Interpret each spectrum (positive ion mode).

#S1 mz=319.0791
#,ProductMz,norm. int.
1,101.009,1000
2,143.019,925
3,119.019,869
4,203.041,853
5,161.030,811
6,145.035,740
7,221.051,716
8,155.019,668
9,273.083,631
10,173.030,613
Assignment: No formula scored well. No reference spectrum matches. Collision energy 27.5.

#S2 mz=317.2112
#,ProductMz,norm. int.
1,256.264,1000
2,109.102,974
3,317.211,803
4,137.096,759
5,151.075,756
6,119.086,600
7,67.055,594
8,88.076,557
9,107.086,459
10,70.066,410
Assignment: By mass alone: 137.096 C9H13O+, 119.086 C9H11+, 109.102 C8H13+, 107.086 C8H11+, 88.076 C4H10NO+. No formula scored well. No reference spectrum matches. Collision energy 27.5.

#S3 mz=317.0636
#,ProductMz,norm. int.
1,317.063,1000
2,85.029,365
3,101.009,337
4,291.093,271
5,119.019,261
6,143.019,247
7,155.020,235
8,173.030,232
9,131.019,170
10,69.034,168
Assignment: By mass alone: 85.029 C4H5O2+, 69.034 C4H5O+. No formula scored well. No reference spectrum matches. Collision energy 27.5.

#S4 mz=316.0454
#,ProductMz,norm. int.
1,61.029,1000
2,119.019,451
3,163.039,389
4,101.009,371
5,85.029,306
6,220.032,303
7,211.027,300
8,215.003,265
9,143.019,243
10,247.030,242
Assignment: By mass alone: 85.029 C4H5O2+. No formula scored well. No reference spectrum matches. Collision energy 27.5.

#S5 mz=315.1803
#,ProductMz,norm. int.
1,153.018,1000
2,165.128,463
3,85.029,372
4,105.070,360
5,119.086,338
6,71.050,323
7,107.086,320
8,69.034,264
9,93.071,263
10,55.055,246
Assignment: Ion C16H27O6+, likely [M+H]+ of C16H26O6; structure open. Confidence 0.78. Collision energy 27.5.
Fragment ions: 165.128 = C11H17O+ loss of C5H10O5; 153.018 = C7H5O4+ loss of C9H22O2; 119.086 = C9H11+ loss of C7H16O6; 107.086 = C8H11+; 105.070 = C8H9+; 93.071 = C7H9+; 85.029 = C4H5O2+; 71.050 = C4H7O+; 69.034 = C4H5O+; 55.055 = C4H7+
Structure candidates for C16H26O6 [M+H]+, most likely first: 8% Carveol glucoside, C=C(C)C1CC=C(C)C(OC2OC(CO)C(O)C(O)C2O)C1; 6% Perilloside A, C=C(C)C1CC=C(COC2OC(CO)C(O)C(O)C2O)CC1; 86% not listed

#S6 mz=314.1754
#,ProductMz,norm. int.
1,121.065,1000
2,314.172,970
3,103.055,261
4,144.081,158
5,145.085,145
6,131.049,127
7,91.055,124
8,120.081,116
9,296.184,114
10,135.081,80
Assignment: Ranked ion formulas (unconfirmed): C19H24NO3+ 0.86. Assuming C19H24NO3+: main product ions: 144.081 C10H10N+, 135.081 C9H11O+, 131.049 C9H7O+, 121.065 C8H9O+, 120.081 C8H10N+, 103.055 C8H7+, 91.055 C7H7+. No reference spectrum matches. Collision energy 27.5.

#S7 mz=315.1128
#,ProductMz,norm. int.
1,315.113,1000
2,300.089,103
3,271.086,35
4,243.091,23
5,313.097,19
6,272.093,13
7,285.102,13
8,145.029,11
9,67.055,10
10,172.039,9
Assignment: Ion C20H15N2O2+, likely [M+H]+ of C20H14N2O2; structure open. Confidence 0.84. Collision energy 27.5.
Fragment ions: 315.113 = precursor; 300.089 = C19H12N2O2+•; 285.102 = C19H13N2O+ loss of CH2O; 271.086 = C18H11N2O+ loss of C2H4O; 172.039 = C10H6NO2+ loss of C10H9N; 145.029 = C9H5O2+ loss of C11H10N2; 67.055 = C5H7+
Structure candidates for C20H14N2O2 [M+H]+, most likely first: 14% 14-oxo-11,12-dihydro-3H-yohimban-19-carbaldehyde, O=Cc1cccc2c(=O)n3c(cc12)-c1[nH]c2ccccc2c1CC3; 10% 5,8,9,12-tetrahydroquinolino[2,3-b]acridine-7,14-dione, O=c1c2c([nH]c3cc4c(=O)c5ccccc5[nH]c4cc13)C=CCC2; 4% C=Cc1coc(=O)c2c1=CC1=c3[nH]c4ccccc4c3=CCN1C=2 (in silico); 72% not listed

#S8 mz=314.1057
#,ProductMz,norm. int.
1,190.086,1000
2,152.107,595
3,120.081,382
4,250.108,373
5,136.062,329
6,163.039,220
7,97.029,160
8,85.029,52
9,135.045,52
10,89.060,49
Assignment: Ranked ion formulas (unconfirmed): C14H20NO5S+ 0.73. Top candidate: [M+H]+ of C14H19NO5S. Assuming C14H20NO5S+: fragments: 250.108 C13H16NO4+, 190.086 C11H12NO2+, 163.039 C9H7O3+, 152.107 C9H14NO+, 135.045 C8H7O2+, 120.081 C8H10N+, 97.029 C5H5O2+, 89.060 C4H9O2+, 85.029 C4H5O2+. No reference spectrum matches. Collision energy 27.5.

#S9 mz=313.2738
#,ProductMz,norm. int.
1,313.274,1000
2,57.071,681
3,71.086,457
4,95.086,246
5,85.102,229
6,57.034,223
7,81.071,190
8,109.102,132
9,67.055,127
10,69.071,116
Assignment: Probably MG 16:0, C19H38O4, as [M+H-H2O]+. Confidence 0.84. Collision energy 27.5.
Fragment ions: 313.274 = precursor; 109.102 = C8H13+; 95.086 = C7H11+; 85.102 = C6H13+; 81.071 = C6H9+; 71.086 = C5H11+; 69.071 = C5H9+; 67.055 = C5H7+; 57.071 = C4H9+; 57.034 = C3H5O+

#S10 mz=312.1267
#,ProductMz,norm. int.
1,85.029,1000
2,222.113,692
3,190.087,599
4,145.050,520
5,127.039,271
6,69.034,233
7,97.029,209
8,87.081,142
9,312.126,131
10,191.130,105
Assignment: Ranked ion formulas (unconfirmed): C15H22NO4S+ 0.74. Assuming C15H22NO4S+: main product ions: 222.113 C12H16NO3+, 190.087 C11H12NO2+, 145.050 C6H9O4+, 127.039 C6H7O3+, 97.029 C5H5O2+, 87.081 C5H11O+, 85.029 C4H5O2+, 69.034 C4H5O+. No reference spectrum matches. Collision energy 27.5.

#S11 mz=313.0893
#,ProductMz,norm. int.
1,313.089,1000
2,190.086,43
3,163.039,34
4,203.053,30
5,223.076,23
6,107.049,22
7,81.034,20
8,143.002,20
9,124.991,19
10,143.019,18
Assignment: By mass alone: 107.049 C7H7O+, 81.034 C5H5O+. No formula scored well. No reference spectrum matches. Collision energy 27.5.

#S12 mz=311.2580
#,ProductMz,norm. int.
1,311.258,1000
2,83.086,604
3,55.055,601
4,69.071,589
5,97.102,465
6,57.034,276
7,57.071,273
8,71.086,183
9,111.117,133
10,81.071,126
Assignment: A weak lead: MG 16:1, C19H36O4, [M+H-H2O]+. Confidence 0.52. Collision energy 27.5.
Fragment ions: 311.258 = precursor; 111.117 = C8H15+; 97.102 = C7H13+; 83.086 = C6H11+; 81.071 = C6H9+; 71.086 = C5H11+; 69.071 = C5H9+; 57.071 = C4H9+; 57.034 = C3H5O+; 55.055 = C4H7+

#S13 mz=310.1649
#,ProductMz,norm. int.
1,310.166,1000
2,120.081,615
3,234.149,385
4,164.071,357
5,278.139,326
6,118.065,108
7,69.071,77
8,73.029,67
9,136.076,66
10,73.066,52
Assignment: Best ion formula, uncertain: C16H24NO5+. Confidence 0.89. Collision energy 27.5.
Fragment ions: 310.166 = precursor; 278.139 = C15H20NO4+ loss of CH4O; 234.149 = C14H20NO2+ loss of C2H4O3; 164.071 = C9H10NO2+ loss of C7H14O3; 136.076 = C8H10NO+ loss of C8H14O4; 120.081 = C8H10N+ loss of C8H14O5; 118.065 = C8H8N+ loss of C8H16O5; 73.066 = C4H9O+; 73.029 = C3H5O2+; 69.071 = C5H9+

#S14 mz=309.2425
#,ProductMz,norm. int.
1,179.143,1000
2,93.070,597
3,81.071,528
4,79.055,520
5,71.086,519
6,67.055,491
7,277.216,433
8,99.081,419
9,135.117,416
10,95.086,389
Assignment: A weak lead: FA 18:3;O methyl ester, C19H32O3, [M+H]+. Confidence 0.64. Collision energy 27.5.
Fragment ions: 277.216 = C18H29O2+ loss of CH4O; 179.143 = C12H19O+ loss of C7H14O2; 135.117 = C10H15+ loss of C9H18O3; 99.081 = C6H11O+; 95.086 = C7H11+; 93.070 = C7H9+; 81.071 = C6H9+; 79.055 = C6H7+; 71.086 = C5H11+; 67.055 = C5H7+

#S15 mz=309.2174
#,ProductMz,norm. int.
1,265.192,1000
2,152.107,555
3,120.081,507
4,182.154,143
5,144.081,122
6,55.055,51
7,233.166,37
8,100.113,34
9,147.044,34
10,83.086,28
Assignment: Ion C17H29N2O3+, likely [M+H]+ of C17H28N2O3; structure open. Confidence 0.80. Collision energy 27.5.
Fragment ions: 265.192 = C15H25N2O2+ loss of C2H4O; 182.154 = C11H20NO+ loss of C6H9NO2; 152.107 = C9H14NO+ loss of C8H15NO2; 144.081 = C10H10N+ loss of C7H19NO3; 120.081 = C8H10N+ loss of C9H19NO3; 55.055 = C4H7+

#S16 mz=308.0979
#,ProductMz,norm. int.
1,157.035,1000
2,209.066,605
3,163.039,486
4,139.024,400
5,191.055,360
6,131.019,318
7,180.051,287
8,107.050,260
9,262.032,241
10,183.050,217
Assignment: Ranked ion formulas (unconfirmed): C11H18NO9+ 0.85. Assuming C11H18NO9+: peaks explained: 209.066 C7H13O7+, 191.055 C7H11O6+, 183.050 C5H11O7+, 180.051 C5H10NO6+, 163.039 C9H7O3+, 157.035 C3H9O7+, 139.024 C3H7O6+, 107.050 C7H7O+. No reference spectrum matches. Collision energy 27.5.

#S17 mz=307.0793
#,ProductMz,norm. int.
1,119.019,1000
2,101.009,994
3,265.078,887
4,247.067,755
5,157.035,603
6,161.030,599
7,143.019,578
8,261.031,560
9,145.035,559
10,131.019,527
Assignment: No formula scored well. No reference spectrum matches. Collision energy 27.5.

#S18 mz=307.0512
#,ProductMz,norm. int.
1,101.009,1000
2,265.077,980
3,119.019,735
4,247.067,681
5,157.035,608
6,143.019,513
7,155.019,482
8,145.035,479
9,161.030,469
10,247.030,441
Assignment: Losses from the precursor: C2H4O2 to 247.030. No formula scored well. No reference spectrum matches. Collision energy 27.5.

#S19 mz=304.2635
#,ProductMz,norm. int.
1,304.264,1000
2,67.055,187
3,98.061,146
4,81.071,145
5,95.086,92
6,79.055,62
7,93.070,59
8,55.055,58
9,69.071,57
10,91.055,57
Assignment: Best ion formula, uncertain: C20H34NO+. Confidence 0.59. Collision energy 27.5.
Fragment ions: 304.264 = precursor; 98.061 = C5H8NO+; 95.086 = C7H11+; 93.070 = C7H9+; 91.055 = C7H7+; 81.071 = C6H9+; 79.055 = C6H7+; 69.071 = C5H9+; 67.055 = C5H7+; 55.055 = C4H7+
Structure candidates for C20H33NO [M+H]+, most likely first: 12% CCC=CCC=CCC=CCCCCCCCC1=NCCO1 (in silico); 88% not listed

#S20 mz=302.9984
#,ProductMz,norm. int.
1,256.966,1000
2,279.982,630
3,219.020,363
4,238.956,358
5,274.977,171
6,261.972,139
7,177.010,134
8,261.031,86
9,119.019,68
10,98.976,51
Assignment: Likely metal adduct ion. Confidence 0.56. Collision energy 27.5.

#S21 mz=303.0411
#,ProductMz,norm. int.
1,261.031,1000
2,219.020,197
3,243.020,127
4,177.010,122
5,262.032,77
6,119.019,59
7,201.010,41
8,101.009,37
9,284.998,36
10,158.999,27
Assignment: Losses from the precursor: C2H2O to 261.031, C2H4O2 to 243.020. Ranked ion formulas (unconfirmed): C12H12N2NaO4S+ 0.18. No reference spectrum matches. Collision energy 27.5.

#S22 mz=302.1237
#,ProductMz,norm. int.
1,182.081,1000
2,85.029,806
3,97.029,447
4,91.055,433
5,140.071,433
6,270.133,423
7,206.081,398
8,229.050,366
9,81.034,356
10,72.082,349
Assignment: Losses from the precursor: C6H10O5 to 140.071. Ranked ion formulas (unconfirmed): C13H20NO7+ 0.63. Assuming C13H20NO7+: assigned ions: 206.081 C11H12NO3+, 182.081 C9H12NO3+, 97.029 C5H5O2+, 91.055 C7H7+, 85.029 C4H5O2+, 81.034 C5H5O+. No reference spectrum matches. Collision energy 27.5.

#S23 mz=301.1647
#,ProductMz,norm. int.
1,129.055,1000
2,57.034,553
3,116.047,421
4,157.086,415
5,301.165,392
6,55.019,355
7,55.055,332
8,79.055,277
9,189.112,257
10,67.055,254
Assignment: Ion C15H25O6+, likely [M+H]+ of C15H24O6; structure open. Confidence 0.83. Collision energy 27.5.
Fragment ions: 301.165 = precursor; 189.112 = C9H17O4+ loss of C6H8O2; 157.086 = C8H13O3+ loss of C7H12O3; 129.055 = C6H9O3+ loss of C9H16O3; 79.055 = C6H7+; 67.055 = C5H7+; 57.034 = C3H5O+; 55.055 = C4H7+; 55.019 = C3H3O+
Structure candidates for C15H24O6 [M+H]+, most likely first: 49% bis(oxiran-2-ylmethyl) nonanedioate, O=C(CCCCCCCC(=O)OCC1CO1)OCC1CO1; 5% 2-[[2,3-bis(oxiran-2-ylmethoxy)cyclohexyl]oxymethyl]oxirane, C1CC(OCC2CO2)C(OCC2CO2)C(OCC2CO2)C1; 46% not listed

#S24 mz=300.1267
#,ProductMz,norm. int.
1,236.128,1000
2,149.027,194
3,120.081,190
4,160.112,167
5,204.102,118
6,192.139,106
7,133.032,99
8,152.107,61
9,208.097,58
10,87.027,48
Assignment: Ranked ion formulas (unconfirmed): C14H22NO4S+ 0.78. Top candidate: [M+H]+ of C14H21NO4S. Assuming C14H22NO4S+: fragment formulas: 236.128 C13H18NO3+, 208.097 C11H14NO3+, 204.102 C12H14NO2+, 192.139 C12H18NO+, 160.112 C11H14N+, 152.107 C9H14NO+, 149.027 C5H9O3S+, 133.032 C5H9O2S+, 120.081 C8H10N+, 87.027 C4H7S+. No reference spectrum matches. Collision energy 27.5.

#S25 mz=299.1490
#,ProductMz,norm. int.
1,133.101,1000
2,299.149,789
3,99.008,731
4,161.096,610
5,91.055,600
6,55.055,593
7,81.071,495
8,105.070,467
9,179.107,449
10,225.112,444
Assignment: Ion C15H23O6+, likely [M+H]+ of C15H22O6; structure open. Confidence 0.80. Collision energy 27.5.
Fragment ions: 299.149 = precursor; 225.112 = C12H17O4+ loss of C3H6O2; 179.107 = C11H15O2+ loss of C4H8O4; 161.096 = C11H13O+ loss of C4H10O5; 133.101 = C10H13+ loss of C5H10O6; 105.070 = C8H9+ loss of C7H14O6; 99.008 = C4H3O3+; 91.055 = C7H7+; 81.071 = C6H9+; 55.055 = C4H7+

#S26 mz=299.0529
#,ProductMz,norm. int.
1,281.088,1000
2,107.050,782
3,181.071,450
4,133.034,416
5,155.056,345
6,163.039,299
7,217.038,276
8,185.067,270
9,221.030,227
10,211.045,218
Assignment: By mass alone: 107.050 C7H7O+. No formula scored well. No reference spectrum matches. Collision energy 27.5.

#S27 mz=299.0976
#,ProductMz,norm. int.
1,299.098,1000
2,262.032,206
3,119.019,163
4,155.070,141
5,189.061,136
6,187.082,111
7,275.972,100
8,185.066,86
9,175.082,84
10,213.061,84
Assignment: No formula scored well. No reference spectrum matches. Collision energy 27.5.

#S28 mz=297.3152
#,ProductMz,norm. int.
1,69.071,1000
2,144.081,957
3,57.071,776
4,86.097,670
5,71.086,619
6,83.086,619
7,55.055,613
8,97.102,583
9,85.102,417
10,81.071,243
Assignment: By mass alone: 97.102 C7H13+, 86.097 C5H12N+, 85.102 C6H13+, 81.071 C6H9+, 71.086 C5H11+. Commonly read as 86.097 (leucine or isoleucine immonium), though other structures fit. No formula scored well. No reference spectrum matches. Collision energy 27.5.

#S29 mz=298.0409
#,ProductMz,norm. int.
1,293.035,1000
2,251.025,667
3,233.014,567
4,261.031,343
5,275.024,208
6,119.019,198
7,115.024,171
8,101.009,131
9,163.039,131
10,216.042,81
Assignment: No formula scored well. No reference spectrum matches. Collision energy 27.5.

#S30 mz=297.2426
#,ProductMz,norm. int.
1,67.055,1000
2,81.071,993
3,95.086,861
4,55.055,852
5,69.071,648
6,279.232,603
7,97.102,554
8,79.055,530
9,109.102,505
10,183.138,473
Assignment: A weak lead: FA 18:1;O2, C18H34O4, [M+H-H2O]+. Confidence 0.53. Collision energy 27.5.
Fragment ions: 279.232 = C18H31O2+ loss of H2O; 183.138 = C11H19O2+ loss of C7H14O; 109.102 = C8H13+ loss of C10H20O3; 97.102 = C7H13+; 95.086 = C7H11+; 81.071 = C6H9+; 79.055 = C6H7+; 69.071 = C5H9+; 67.055 = C5H7+; 55.055 = C4H7+

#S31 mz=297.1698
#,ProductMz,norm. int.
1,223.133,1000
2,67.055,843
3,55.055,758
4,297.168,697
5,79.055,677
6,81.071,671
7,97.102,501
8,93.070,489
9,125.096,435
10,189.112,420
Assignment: By mass alone: 125.096 C8H13O+, 97.102 C7H13+, 93.070 C7H9+, 81.071 C6H9+, 79.055 C6H7+. No formula scored well. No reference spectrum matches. Collision energy 27.5.

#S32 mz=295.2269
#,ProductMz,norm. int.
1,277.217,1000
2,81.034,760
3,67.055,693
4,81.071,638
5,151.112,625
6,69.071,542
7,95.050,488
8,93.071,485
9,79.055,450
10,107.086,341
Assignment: A weak lead: FA 18:3;O, C18H30O3, [M+H]+. Confidence 0.55. Collision energy 27.5.
Fragment ions: 277.217 = C18H29O2+ loss of H2O; 151.112 = C10H15O+ loss of C8H16O2; 107.086 = C8H11+ loss of C10H20O3; 95.050 = C6H7O+; 93.071 = C7H9+; 81.071 = C6H9+; 81.034 = C5H5O+; 79.055 = C6H7+; 69.071 = C5H9+; 67.055 = C5H7+

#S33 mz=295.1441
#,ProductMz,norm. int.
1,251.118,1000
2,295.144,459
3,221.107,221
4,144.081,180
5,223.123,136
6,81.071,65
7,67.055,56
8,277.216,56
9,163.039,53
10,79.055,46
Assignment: Ion C18H19N2O2+, likely [M+H]+ of C18H18N2O2; structure open. Confidence 0.83. Collision energy 27.5.
Fragment ions: 295.144 = precursor; 251.118 = C16H15N2O+ loss of C2H4O; 223.123 = C15H15N2+ loss of C3H4O2; 221.107 = C15H13N2+ loss of C3H6O2; 144.081 = C10H10N+ loss of C8H9NO2; 81.071 = C6H9+; 79.055 = C6H7+; 67.055 = C5H7+

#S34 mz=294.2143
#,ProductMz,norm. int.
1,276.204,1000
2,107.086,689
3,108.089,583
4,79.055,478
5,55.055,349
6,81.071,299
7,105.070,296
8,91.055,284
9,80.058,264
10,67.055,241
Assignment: Losses from the precursor: H2O to 276.204. By mass alone: 91.055 C7H7+, 79.055 C6H7+. Commonly read as 91.055 (benzyl or tropylium), though other structures fit. No formula scored well. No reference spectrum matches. Collision energy 27.5.

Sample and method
Source given for the study: Nyssa sinensis
Mass spectrometer: Q Exactive
Project: Reference metabolome of Nyssa sinensis, several tissues, redundant spectra removed
